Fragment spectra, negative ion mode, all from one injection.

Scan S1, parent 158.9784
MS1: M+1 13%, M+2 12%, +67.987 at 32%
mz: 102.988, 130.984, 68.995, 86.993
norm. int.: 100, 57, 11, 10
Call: Reads as magnesium adduct ion (MgC3H3O6-). Observed at 7.4 min. CE 35.

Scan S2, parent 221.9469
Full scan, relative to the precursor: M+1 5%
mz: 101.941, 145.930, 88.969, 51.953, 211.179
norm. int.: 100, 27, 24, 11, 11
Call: Reads as iron adduct ion (FeC4H6O7-). Observed at 7.4 min. CE 35.

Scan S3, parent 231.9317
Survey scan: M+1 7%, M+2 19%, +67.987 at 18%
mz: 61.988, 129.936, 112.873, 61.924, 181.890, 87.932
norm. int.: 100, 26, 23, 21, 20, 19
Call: Likely inorganic or metal-containing ion. Observed at 7.4 min. CE 35.

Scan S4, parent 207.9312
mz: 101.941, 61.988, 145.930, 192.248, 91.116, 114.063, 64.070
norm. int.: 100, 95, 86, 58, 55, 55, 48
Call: Likely inorganic or metal-containing ion. This scan alone may not settle the call. The spectrum may be mixed. Observed at 7.4 min. CE 35.

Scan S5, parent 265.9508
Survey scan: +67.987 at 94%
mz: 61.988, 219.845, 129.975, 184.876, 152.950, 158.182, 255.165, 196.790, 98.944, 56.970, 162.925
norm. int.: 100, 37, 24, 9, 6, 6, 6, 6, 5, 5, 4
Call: Reads as salt cluster ion (C3H3NO9Na3-). Observed at 7.4 min. CE 35.

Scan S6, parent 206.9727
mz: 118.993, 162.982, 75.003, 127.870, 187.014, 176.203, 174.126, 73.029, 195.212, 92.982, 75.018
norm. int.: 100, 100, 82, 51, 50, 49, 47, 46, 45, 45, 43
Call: Likely inorganic or metal-containing ion. This scan alone may not settle the call. The spectrum may be mixed. Observed at 7.4 min. CE 35.

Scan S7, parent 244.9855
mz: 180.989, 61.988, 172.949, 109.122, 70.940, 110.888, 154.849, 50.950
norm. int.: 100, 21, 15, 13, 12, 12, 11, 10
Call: Likely inorganic or metal-containing ion. Observed at 7.4 min. CE 35.

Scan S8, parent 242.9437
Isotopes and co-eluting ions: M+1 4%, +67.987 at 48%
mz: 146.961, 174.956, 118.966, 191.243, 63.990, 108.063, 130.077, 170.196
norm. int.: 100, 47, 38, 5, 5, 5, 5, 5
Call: Likely inorganic or metal-containing ion. This scan alone may not settle the call. Observed at 7.4 min. CE 35.

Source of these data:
Species: Vibrio cholerae
MS platform: Thermo Fusion Orbitrap
Sample: method: rp neg; material: bacterial cells; strain: N16961 background; sample source: Bacterial origin; factor: mutanat
Title: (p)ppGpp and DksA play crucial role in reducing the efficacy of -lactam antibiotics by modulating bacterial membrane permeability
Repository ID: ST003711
